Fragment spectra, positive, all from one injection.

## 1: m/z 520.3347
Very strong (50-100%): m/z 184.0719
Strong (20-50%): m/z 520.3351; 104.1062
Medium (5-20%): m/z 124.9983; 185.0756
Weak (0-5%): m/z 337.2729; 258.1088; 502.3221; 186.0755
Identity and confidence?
Tentatively the lipid LPC 18:2 (C26H50NO7P, [M+H]+). tR 378 s.
Annotated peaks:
  104.1062: C5H14NO+
  184.0719: C5H15NO4P+
  337.2729: C21H37O3+
  520.3351: C26H51NO7P+ precursor

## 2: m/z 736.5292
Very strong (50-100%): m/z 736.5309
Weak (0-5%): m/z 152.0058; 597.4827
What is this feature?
Ion formula C40H75NNaO9+; adduct and structure open. Another ion of the same compound would help confirm this. tR 568 s.

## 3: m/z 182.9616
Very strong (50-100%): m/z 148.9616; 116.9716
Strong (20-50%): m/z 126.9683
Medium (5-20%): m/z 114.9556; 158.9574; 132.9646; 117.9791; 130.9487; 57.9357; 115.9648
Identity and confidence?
Reads as inorganic or metal-containing ion. tR 732 s.

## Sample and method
Organism: Solanum tuberosum
MS platform: maXis
Preparation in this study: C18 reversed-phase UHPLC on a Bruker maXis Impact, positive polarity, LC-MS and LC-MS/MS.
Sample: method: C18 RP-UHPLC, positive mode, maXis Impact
Study: Food potato 2018
Keywords: Food, potato
